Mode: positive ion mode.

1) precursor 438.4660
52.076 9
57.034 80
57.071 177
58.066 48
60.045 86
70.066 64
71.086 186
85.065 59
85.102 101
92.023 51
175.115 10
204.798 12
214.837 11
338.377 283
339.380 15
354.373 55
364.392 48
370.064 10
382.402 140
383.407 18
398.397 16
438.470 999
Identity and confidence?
Tentative composition C29H60NO+. RT = 15.4 min

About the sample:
Species: Homo sapiens
Mass spectrometer: Q-Exactive MS
Study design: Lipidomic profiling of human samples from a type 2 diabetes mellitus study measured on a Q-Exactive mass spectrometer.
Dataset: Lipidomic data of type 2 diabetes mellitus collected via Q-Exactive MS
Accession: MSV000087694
